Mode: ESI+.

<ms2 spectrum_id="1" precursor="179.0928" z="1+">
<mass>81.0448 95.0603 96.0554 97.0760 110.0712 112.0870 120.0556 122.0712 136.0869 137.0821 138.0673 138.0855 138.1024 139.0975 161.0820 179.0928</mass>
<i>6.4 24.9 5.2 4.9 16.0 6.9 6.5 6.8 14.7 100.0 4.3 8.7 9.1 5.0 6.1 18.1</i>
<annotation>"C4H5N2+ (C4H6N2O lost)" "C5H7N2+ (C3H4N2O lost)" "C4H6N3+ (C4H5NO lost)" "C5H9N2+ (C3H2N2O lost)" "C5H8N3+ (C3H3NO lost)" "C5H10N3+ (C3HNO lost)" "C6H6N3+ (C2H5NO lost)" "C6H8N3+ (C2H3NO lost)" "C7H10N3+ (HNCO lost)" "C6H9N4+ (C2H2O lost)" "" "" "" "" "C8H9N4+ (H2O lost)" "C8H11N4O+ precursor"</annotation>
</ms2>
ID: Ion formula probably C8H11N4O+. (p = 0.88). tR 9.6 min.

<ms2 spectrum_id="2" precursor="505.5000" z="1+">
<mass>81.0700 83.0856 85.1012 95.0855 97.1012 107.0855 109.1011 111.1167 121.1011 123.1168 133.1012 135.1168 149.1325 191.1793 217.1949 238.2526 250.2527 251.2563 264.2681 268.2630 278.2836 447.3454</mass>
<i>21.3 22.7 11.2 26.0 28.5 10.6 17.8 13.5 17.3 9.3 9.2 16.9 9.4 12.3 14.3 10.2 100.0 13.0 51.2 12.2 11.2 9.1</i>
<annotation>"C6H9+" "C6H11+" "C6H13+" "C7H11+" "C7H13+" "C8H11+" "C8H13+" "C8H15+" "" "" "C10H13+" "" "C11H17+" "C14H23+" "C16H25+" "" "" "" "" "" "" ""</annotation>
</ms2>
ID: Likely formula C34H64O2 ([M+H]+, ion C34H65O2+). Likely class: Fatty Acyls. (p = 0.73). tR 9.7 min.
Possible structures for C34H64O2 [M+H]+ (probability): [(Z)-icos-8-enyl] (Z)-tetradec-6-enoate, CCCCCCCC=CCCCCC(=O)OCCCCCCCC=CCCCCCCCCCCC, p=0.30; other, p=0.70

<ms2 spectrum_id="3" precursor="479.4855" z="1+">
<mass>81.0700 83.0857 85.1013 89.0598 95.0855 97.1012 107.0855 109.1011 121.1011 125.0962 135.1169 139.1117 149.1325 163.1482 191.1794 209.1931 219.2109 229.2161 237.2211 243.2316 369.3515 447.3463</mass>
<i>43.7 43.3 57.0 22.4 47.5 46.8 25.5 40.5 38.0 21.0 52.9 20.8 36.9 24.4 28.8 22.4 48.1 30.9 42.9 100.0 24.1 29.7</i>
<annotation>"C6H9+" "C6H11+" "C6H13+" "" "C7H11+" "C7H13+" "C8H11+" "C8H13+" "" "C8H13O+" "" "C9H15O+" "C11H17+" "C12H19+" "C14H23+" "" "C16H27+" "C14H29O2+" "C16H29O+" "C15H31O2+" "" ""</annotation>
</ms2>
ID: Ion formula probably C32H63O2+. A better scan would help confirm this. (p = 0.64). tR 9.7 min.
Possible structures for C32H62O2 [M+H]+ (probability): 1-O-hexadecyl (9Z)-hexadecenoate, CCCCCCC=CCCCCCCCC(=O)OCCCCCCCCCCCCCCCC, p=0.22; 13-methylpentadecyl (Z)-hexadec-9-enoate, CCCCCCC=CCCCCCCCC(=O)OCCCCCCCCCCCCC(C)CC, p=0.03; other, p=0.75

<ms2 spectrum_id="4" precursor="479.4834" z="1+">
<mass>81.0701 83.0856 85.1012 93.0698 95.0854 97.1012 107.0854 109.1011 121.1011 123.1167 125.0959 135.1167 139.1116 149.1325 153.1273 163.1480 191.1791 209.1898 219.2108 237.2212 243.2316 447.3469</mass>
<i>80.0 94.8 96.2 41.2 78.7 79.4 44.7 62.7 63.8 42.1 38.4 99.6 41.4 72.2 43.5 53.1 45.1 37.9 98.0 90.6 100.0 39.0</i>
<annotation>"C6H9+" "C6H11+" "C6H13+" "C7H9+" "C7H11+" "C7H13+" "C8H11+" "C8H13+" "" "" "C8H13O+" "" "C9H15O+" "C11H17+" "C10H17O+" "C12H19+" "C14H23+" "C14H25O+" "C16H27+" "C16H29O+" "C15H31O2+" ""</annotation>
</ms2>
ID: Likely formula C32H62O2 ([M+H]+, ion C32H63O2+). (p = 0.80). tR 9.6 min.
Possible structures for C32H62O2 [M+H]+ (probability): 1-O-hexadecyl (9Z)-hexadecenoate, CCCCCCC=CCCCCCCCC(=O)OCCCCCCCCCCCCCCCC, p=0.30; 13-methylpentadecyl (Z)-hexadec-9-enoate, CCCCCCC=CCCCCCCCC(=O)OCCCCCCCCCCCCC(C)CC, p=0.05; other, p=0.65

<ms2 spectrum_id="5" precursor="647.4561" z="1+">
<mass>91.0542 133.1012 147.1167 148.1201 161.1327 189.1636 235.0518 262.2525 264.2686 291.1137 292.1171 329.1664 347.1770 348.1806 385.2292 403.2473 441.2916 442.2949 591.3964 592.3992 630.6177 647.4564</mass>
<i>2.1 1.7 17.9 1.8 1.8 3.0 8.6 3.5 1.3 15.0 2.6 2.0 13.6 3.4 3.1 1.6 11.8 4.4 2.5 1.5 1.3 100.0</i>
<annotation>"C7H7+" "C10H13+" "C11H15+" "" "C12H17+" "C14H21+" "C12H12O3P+" "" "" "C16H20O3P+" "" "" "C20H28O3P+" "" "" "" "" "" "C38H56O3P+ (C4H8 lost)" "" "" "C42H64O3P+ precursor"</annotation>
</ms2>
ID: Tentatively Irgafos 168, CC(C)(C)c1ccc(OP(Oc2ccc(C(C)(C)C)cc2C(C)(C)C)Oc2ccc(C(C)(C)C)cc2C(C)(C)C)c(C(C)(C)C)c1 (C42H63O3P, [M+H]+). (p = 0.60). tR 9.8 min.
Possible structures for C42H63O3P [M+H]+ (probability): Irgafos 168, CC(C)(C)c1ccc(OP(Oc2ccc(C(C)(C)C)cc2C(C)(C)C)Oc2ccc(C(C)(C)C)cc2C(C)(C)C)c(C(C)(C)C)c1, p=0.60; tris(3,5-ditert-butylphenyl) phosphite, CC(C)(C)c1cc(OP(Oc2cc(C(C)(C)C)cc(C(C)(C)C)c2)Oc2cc(C(C)(C)C)cc(C(C)(C)C)c2)cc(C(C)(C)C)c1, p=0.04; other, p=0.36

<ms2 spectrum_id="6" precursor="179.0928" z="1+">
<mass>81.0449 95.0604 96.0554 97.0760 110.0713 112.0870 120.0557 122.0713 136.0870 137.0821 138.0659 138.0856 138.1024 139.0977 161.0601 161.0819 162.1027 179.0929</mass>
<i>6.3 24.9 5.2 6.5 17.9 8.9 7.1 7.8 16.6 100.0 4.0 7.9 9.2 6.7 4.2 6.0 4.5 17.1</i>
<annotation>"C4H5N2+ (C4H6N2O lost)" "C5H7N2+ (C3H4N2O lost)" "C4H6N3+ (C4H5NO lost)" "C5H9N2+ (C3H2N2O lost)" "C5H8N3+ (C3H3NO lost)" "C5H10N3+ (C3HNO lost)" "C6H6N3+ (C2H5NO lost)" "C6H8N3+ (C2H3NO lost)" "C7H10N3+ (HNCO lost)" "C6H9N4+ (C2H2O lost)" "C6H8N3O+ (C2H3N lost)" "" "" "" "" "C8H9N4+ (H2O lost)" "" "C8H11N4O+ precursor"</annotation>
</ms2>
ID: Likely formula C8H10N4O ([M+H]+, ion C8H11N4O+). (p = 0.83). tR 9.7 min.

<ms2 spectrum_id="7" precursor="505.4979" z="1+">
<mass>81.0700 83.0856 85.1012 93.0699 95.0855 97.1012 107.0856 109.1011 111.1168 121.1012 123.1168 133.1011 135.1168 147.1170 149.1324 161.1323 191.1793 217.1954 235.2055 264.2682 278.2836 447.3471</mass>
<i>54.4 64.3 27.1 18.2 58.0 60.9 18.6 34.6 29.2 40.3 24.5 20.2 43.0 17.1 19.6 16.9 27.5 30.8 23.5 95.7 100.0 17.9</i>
<annotation>"C6H9+" "C6H11+" "C6H13+" "C7H9+" "C7H11+" "C7H13+" "C8H11+" "C8H13+" "C8H15+" "" "" "C10H13+" "" "C11H15+" "C11H17+" "C12H17+" "C14H23+" "C16H25+" "C16H27O+" "" "" ""</annotation>
</ms2>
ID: Likely formula C34H64O2 ([M+H]+, ion C34H65O2+). (p = 0.76). tR 9.6 min.
Possible structures for C34H64O2 [M+H]+ (probability): [(Z)-icos-8-enyl] (Z)-tetradec-6-enoate, CCCCCCCC=CCCCCC(=O)OCCCCCCCC=CCCCCCCCCCCC, p=0.30; other, p=0.70

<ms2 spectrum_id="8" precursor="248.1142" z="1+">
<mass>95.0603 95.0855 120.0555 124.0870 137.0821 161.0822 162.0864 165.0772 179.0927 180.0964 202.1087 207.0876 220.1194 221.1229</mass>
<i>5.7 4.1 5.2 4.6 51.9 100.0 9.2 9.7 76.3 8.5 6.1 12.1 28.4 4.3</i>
<annotation>"C5H7N2+" "C7H11+" "C6H6N3+" "C6H10N3+" "C6H9N4+" "C8H9N4+ (C3H5NO2 lost)" "" "C7H9N4O+ (C4H5NO lost)" "C8H11N4O+ (C3H3NO lost)" "" "C10H12N5+ (CH2O2 lost)" "C9H11N4O2+ (C2H3N lost)" "C10H14N5O+ (CO lost)" ""</annotation>
</ms2>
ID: Ion formula probably C11H14N5O2+. (p = 0.61). tR 9.8 min.

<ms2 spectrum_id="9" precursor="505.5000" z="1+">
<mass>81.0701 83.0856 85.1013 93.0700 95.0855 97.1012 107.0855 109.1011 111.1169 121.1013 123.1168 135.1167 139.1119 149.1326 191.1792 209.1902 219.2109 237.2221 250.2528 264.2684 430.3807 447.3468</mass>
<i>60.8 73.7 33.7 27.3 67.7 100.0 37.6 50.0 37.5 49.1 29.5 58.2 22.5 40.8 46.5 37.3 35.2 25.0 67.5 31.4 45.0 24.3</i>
<annotation>"C6H9+" "C6H11+" "C6H13+" "C7H9+" "C7H11+" "C7H13+" "C8H11+" "C8H13+" "C8H15+" "" "" "" "C9H15O+" "C11H17+" "C14H23+" "C14H25O+" "C16H27+" "C16H29O+" "" "" "" ""</annotation>
</ms2>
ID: Likely formula C34H64O2 ([M+H]+, ion C34H65O2+). Likely class: Fatty Acyls. (p = 0.78). tR 9.8 min.
Possible structures for C34H64O2 [M+H]+ (probability): [(Z)-icos-8-enyl] (Z)-tetradec-6-enoate, CCCCCCCC=CCCCCC(=O)OCCCCCCCC=CCCCCCCCCCCC, p=0.30; other, p=0.70

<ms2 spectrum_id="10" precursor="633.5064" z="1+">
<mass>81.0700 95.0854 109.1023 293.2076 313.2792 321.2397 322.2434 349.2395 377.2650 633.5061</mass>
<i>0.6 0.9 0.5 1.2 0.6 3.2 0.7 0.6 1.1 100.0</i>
<annotation>"C6H9+" "C7H11+" "" "C16H30NaO3+" "" "C18H34NaO3+" "" "" "C21H38NaO4+" "C37H70NaO6+ precursor"</annotation>
</ms2>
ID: Likely formula C37H70O6 ([M+Na]+, ion C37H70NaO6+). (p = 0.97). tR 9.6 min.

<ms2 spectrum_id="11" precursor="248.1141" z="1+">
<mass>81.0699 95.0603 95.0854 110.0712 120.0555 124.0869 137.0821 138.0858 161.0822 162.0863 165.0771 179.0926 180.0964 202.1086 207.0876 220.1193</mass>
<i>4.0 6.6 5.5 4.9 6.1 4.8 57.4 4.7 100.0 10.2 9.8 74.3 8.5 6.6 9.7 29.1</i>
<annotation>"C6H9+" "C5H7N2+" "C7H11+" "C5H8N3+" "C6H6N3+" "C6H10N3+" "C6H9N4+" "" "C8H9N4+ (C3H5NO2 lost)" "" "C7H9N4O+ (C4H5NO lost)" "C8H11N4O+ (C3H3NO lost)" "" "C10H12N5+ (CH2O2 lost)" "C9H11N4O2+ (C2H3N lost)" "C10H14N5O+ (CO lost)"</annotation>
</ms2>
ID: Ion formula probably C11H14N5O2+. (p = 0.61). tR 9.7 min.

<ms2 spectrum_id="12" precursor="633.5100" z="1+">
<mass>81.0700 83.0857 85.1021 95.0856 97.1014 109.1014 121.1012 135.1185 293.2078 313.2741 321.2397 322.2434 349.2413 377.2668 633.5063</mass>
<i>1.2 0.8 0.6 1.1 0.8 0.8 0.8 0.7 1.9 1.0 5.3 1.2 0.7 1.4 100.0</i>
<annotation>"C6H9+" "C6H11+" "C6H13+" "C7H11+" "C7H13+" "C8H13+" "" "" "C16H30NaO3+" "C19H37O3+" "C18H34NaO3+" "" "" "C21H38NaO4+" "C37H70NaO6+ precursor"</annotation>
</ms2>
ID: Likely formula C37H70O6 ([M+Na]+, ion C37H70NaO6+). Likely class: Glycerolipids. (p = 0.99). tR 9.7 min.

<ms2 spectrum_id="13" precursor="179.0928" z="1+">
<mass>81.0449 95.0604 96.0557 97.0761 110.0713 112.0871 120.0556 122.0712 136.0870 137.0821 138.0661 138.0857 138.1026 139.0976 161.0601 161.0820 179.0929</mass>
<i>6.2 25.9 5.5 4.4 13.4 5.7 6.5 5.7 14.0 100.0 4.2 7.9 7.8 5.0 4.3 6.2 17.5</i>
<annotation>"C4H5N2+ (C4H6N2O lost)" "C5H7N2+ (C3H4N2O lost)" "C4H6N3+ (C4H5NO lost)" "C5H9N2+ (C3H2N2O lost)" "C5H8N3+ (C3H3NO lost)" "C5H10N3+ (C3HNO lost)" "C6H6N3+ (C2H5NO lost)" "C6H8N3+ (C2H3NO lost)" "C7H10N3+ (HNCO lost)" "C6H9N4+ (C2H2O lost)" "C6H8N3O+ (C2H3N lost)" "" "" "" "" "C8H9N4+ (H2O lost)" "C8H11N4O+ precursor"</annotation>
</ms2>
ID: Likely formula C8H10N4O ([M+H]+, ion C8H11N4O+). (p = 0.83). tR 9.8 min.

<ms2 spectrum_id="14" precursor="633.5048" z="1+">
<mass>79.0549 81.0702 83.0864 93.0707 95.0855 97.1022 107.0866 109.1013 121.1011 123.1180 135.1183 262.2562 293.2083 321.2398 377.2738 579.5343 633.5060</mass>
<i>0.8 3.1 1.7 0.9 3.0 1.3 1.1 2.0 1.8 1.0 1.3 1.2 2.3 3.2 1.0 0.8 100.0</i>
<annotation>"C6H7+" "C6H9+" "C6H11+" "C7H9+" "C7H11+" "" "" "C8H13+" "" "" "" "" "C16H30NaO3+" "C18H34NaO3+" "" "" "C37H70NaO6+ precursor"</annotation>
</ms2>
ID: Likely formula C37H70O6 ([M+Na]+, ion C37H70NaO6+). A better scan would help confirm this. (p = 0.91). tR 9.8 min.

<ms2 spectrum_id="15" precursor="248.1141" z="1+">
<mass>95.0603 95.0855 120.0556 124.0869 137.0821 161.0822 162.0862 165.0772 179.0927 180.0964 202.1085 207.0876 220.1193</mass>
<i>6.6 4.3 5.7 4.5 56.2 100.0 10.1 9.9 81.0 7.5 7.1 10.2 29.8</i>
<annotation>"C5H7N2+" "C7H11+" "C6H6N3+" "C6H10N3+" "C6H9N4+" "C8H9N4+ (C3H5NO2 lost)" "" "C7H9N4O+ (C4H5NO lost)" "C8H11N4O+ (C3H3NO lost)" "" "C10H12N5+ (CH2O2 lost)" "C9H11N4O2+ (C2H3N lost)" "C10H14N5O+ (CO lost)"</annotation>
</ms2>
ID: Ion formula probably C11H14N5O2+. (p = 0.61). tR 9.6 min.

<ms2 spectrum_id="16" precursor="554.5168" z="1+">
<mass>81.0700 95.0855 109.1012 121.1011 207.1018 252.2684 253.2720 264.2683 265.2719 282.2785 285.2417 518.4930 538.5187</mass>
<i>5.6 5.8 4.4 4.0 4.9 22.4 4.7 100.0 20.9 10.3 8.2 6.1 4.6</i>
<annotation>"C6H9+" "C7H11+" "C8H13+" "" "" "C17H34N+" "" "C18H34N+" "" "C18H36NO+" "C17H33O3+" "C34H64NO2+ (2 H2O lost)" ""</annotation>
</ms2>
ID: A weak lead: Cer 34:1;O3, C34H67NO4, [M+H]+. (p = 0.69). tR 9.8 min.

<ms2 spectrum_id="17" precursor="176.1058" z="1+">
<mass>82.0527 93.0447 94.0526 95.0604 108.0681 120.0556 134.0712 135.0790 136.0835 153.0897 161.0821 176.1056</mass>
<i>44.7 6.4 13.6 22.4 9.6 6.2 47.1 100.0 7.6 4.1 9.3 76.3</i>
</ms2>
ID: Ion formula probably C11H14NO+. This spectrum alone may not be enough to confirm it. tR 9.7 min.

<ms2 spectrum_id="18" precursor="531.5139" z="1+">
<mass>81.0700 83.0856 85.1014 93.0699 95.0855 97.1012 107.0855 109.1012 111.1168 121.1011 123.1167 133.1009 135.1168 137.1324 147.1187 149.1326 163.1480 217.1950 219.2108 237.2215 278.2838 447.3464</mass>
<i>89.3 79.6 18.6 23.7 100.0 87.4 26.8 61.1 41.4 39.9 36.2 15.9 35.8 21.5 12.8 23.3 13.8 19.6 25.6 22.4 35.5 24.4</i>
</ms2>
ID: Candidate ion formulas, none certain: C36H67O2+ 0.61. If C36H67O2+: assigned ions: 237.2215 C16H29O+, 219.2108 C16H27+, 217.1950 C16H25+, 163.1480 C12H19+, 149.1326 C11H17+, 137.1324 C10H17+, 133.1009 C10H13+, 111.1168 C8H15+, 109.1012 C8H13+, 107.0855 C8H11+, 97.1012 C7H13+, 95.0855 C7H11+, 93.0699 C7H9+, 85.1014 C6H13+, 83.0856 C6H11+, 81.0700 C6H9+. tR 9.7 min.

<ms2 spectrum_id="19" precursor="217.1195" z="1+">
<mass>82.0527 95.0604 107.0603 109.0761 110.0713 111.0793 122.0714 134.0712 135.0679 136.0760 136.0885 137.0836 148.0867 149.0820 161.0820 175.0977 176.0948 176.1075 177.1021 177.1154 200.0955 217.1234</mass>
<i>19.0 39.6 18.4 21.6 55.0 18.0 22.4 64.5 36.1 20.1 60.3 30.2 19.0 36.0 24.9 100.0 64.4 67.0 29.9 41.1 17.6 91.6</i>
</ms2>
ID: Fragments with one fitting formula: 148.0867 C8H10N3+, 109.0761 C6H9N2+, 95.0604 C5H7N2+. tR 9.8 min.

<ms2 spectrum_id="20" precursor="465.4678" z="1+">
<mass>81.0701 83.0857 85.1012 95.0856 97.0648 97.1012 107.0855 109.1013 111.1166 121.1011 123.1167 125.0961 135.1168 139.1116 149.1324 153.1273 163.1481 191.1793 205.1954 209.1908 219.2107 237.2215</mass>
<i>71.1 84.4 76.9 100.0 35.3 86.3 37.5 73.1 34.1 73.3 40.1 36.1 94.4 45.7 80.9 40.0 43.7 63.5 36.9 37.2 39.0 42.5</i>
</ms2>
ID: Candidate ion formulas, none certain: C31H61O2+ 0.64. If C31H61O2+: fragments: 237.2215 C16H29O+, 219.2107 C16H27+, 209.1908 C14H25O+, 205.1954 C15H25+, 191.1793 C14H23+, 163.1481 C12H19+, 153.1273 C10H17O+, 149.1324 C11H17+, 139.1116 C9H15O+, 125.0961 C8H13O+, 111.1166 C8H15+, 109.1013 C8H13+, 107.0855 C8H11+, 97.1012 C7H13+, 97.0648 C6H9O+, 95.0856 C7H11+, 85.1012 C6H13+, 83.0857 C6H11+, 81.0701 C6H9+. tR 9.6 min.

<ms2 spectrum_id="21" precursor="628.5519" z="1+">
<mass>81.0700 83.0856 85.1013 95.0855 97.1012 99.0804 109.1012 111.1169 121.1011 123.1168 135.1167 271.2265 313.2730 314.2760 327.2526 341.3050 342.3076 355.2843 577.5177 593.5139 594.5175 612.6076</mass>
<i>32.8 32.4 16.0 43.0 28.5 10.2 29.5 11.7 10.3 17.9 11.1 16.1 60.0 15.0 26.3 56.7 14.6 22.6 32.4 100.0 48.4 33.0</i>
<annotation>"C6H9+" "C6H11+" "C6H13+" "C7H11+" "C7H13+" "C6H11O+" "C8H13+" "C8H15+" "" "" "" "C16H31O3+" "C19H37O3+" "" "C19H35O4+" "C21H41O3+" "" "C21H39O4+" "" "C37H69O5+ (H2O + NH3 lost)" "" ""</annotation>
</ms2>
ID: Likely formula C37H70O6 ([M+NH4]+, ion C37H74NO6+). Likely class: Glycerolipids. (p = 0.96). tR 9.6 min.

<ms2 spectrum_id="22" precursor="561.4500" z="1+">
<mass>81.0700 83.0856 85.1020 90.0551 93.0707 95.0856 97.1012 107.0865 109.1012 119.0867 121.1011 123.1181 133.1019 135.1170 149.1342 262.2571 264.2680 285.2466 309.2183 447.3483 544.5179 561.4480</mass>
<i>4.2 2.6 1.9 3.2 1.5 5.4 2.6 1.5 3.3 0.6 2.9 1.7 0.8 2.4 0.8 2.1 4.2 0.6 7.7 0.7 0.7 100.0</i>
<annotation>"C6H9+" "C6H11+" "C6H13+" "" "C7H9+" "C7H11+" "C7H13+" "C8H11+" "C8H13+" "" "" "" "C10H13+" "" "" "" "" "" "" "" "" "C33H62NaO5+ precursor"</annotation>
</ms2>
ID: Ion formula probably C33H62NaO5+. Likely class: Glycerolipids. (p = 0.86). tR 9.7 min.

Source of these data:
The study covers: Homo sapiens, Propionibacterium acnes
MS platform: Q Exactive
Study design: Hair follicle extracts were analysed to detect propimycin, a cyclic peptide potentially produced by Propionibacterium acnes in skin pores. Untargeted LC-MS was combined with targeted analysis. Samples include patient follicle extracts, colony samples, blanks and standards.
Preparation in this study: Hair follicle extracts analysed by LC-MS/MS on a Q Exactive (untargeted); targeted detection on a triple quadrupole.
Data set: hair follicles propimycin detection
